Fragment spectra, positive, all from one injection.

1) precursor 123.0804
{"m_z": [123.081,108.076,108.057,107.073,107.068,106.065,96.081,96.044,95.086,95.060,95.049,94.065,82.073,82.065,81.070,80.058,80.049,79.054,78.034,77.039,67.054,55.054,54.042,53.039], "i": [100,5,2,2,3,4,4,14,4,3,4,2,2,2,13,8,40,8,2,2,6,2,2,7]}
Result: C8H11O+; most likely C8H10O as [M+H]+. No structure assigned. The spectrum may be mixed. Elutes at 3.4 min. Collision energy 35.

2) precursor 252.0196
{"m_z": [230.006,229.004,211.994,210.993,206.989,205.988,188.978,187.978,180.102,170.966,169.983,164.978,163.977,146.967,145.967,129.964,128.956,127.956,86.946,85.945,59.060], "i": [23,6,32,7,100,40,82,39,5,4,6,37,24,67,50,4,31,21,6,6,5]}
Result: Likely inorganic or metal-containing ion. Estimated probability 0.80. Elutes at 3.4 min. Collision energy 35.

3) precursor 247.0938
{"m_z": [247.094,136.062], "i": [18,100], "label": ["C10H11N6O2+ precursor","C5H6N5+"]}
Result: Tentative composition C10H11N6O2+. Estimated probability 0.89. Elutes at 3.4 min. Collision energy 35.

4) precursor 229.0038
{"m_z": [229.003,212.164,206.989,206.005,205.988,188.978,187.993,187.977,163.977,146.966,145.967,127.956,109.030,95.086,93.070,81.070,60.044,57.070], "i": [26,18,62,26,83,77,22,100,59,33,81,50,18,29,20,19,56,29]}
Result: Likely inorganic or metal-containing ion. A better scan would help confirm this. Estimated probability 0.78. Elutes at 3.4 min. Collision energy 35.

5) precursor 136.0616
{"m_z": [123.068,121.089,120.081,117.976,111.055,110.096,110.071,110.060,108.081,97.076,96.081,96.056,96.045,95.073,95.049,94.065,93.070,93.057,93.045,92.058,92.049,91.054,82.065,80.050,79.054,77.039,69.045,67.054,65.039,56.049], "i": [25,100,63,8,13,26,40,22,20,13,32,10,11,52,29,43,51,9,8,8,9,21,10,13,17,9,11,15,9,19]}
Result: Ion formula C5H6N5+; adduct and structure open. A better scan would help confirm this. Some main peaks are unassigned, so the spectrum may be mixed. Elutes at 3.4 min. Collision energy 35.

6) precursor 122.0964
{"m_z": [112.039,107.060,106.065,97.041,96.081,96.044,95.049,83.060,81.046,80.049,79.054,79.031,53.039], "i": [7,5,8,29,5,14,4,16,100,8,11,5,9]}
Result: Ion formula C8H12N+; adduct and structure open. A better scan would help confirm this. Some main peaks are unassigned, so the spectrum may be mixed. Elutes at 3.5 min. Collision energy 35.

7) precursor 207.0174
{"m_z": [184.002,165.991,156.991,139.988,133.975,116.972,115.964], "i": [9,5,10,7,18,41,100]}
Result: Likely inorganic or metal-containing ion. Estimated probability 0.80. Elutes at 3.5 min. Collision energy 35.

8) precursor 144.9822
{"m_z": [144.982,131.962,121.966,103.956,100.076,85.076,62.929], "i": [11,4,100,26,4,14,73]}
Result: Likely inorganic or metal-containing ion. A better scan would help confirm this. Estimated probability 0.78. Elutes at 3.5 min. Collision energy 35.

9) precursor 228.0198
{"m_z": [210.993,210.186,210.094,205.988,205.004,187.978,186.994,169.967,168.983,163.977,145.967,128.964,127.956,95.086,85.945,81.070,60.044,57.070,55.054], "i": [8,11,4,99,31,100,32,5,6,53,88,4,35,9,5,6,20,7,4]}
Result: Likely inorganic or metal-containing ion. Estimated probability 0.80. Elutes at 3.5 min. Collision energy 35.

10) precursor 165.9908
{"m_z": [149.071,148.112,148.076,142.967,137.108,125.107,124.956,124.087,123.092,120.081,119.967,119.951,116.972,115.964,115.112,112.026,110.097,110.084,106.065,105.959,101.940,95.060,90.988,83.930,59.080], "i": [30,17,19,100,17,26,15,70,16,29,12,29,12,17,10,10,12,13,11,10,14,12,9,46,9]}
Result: Unassigned. Elutes at 3.5 min. Collision energy 35.

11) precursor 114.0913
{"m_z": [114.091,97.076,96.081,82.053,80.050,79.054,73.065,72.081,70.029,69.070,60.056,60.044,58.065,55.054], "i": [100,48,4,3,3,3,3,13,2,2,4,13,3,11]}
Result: Ion formula C6H12NO+; adduct and structure open. Elutes at 3.5 min. Collision energy 35.

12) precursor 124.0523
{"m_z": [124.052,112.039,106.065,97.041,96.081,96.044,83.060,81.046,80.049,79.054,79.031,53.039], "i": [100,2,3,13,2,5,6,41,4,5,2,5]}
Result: Mass differences fit HCN to 97.041, HNCO to 81.046. By mass alone: 96.044 C5H6NO+, 80.049 C5H6N+, 79.054 C6H7+, 53.039 C4H5+. Ranked ion formulas (unconfirmed): C3H11NO2P+, score 0.11. The spectrum may be mixed. Elutes at 3.5 min. Collision energy 35.

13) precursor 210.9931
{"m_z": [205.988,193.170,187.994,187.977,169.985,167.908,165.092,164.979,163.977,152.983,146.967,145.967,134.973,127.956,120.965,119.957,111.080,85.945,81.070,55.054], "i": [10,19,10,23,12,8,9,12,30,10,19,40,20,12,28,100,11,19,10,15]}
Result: Likely inorganic or metal-containing ion. Estimated probability 0.80. Elutes at 3.5 min. Collision energy 35.

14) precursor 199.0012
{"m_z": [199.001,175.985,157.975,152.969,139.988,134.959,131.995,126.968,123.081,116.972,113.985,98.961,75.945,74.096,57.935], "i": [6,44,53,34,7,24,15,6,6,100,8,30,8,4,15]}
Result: Likely inorganic or metal-containing ion. Estimated probability 0.80. Elutes at 3.5 min. Collision energy 35.

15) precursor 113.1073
{"m_z": [113.107,108.054,97.928,95.060,85.076,84.081,84.068,83.060,81.975,71.060,70.065,69.045,68.049,67.054,58.065,56.049,54.034], "i": [100,1,1,2,2,5,1,4,1,2,3,4,1,1,1,4,1], "label": ["C6H13N2+ precursor","","","","C4H9N2+","C5H10N+","","C4H7N2+","","C3H7N2+","C4H8N+","C3H5N2+","C4H6N+","C5H7+","C3H8N+","C3H6N+","C3H4N+"]}
Result: [M+H]+ of C6H12N2, probably 1,4-Diazabicyclo[2.2.2]octane, C1CN2CCN1CC2. Likely class: Diazinanes. Estimated probability 0.77. The spectrum may be mixed. Elutes at 3.5 min. Collision energy 35.
Possible structures for C6H12N2 [M+H]+ (probability): 1,4-Diazabicyclo[2.2.2]octane, C1CN2CCN1CC2: 0.77; not listed: 0.23

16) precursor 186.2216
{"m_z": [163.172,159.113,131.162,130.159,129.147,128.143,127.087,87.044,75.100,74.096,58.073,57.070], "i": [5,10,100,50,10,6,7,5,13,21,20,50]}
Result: Ion formula C12H28N+; adduct and structure open. Some main peaks are unassigned, so the spectrum may be mixed. Elutes at 3.5 min. Collision energy 35.

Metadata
Source: Homo sapiens
Instrument: Thermo Orbitrap Fusion Lumos Tribrid
Clinical group: leukemia
Material: pre-infusion CD19 CAR-T cells
Method: HILIC positive mode
Sample: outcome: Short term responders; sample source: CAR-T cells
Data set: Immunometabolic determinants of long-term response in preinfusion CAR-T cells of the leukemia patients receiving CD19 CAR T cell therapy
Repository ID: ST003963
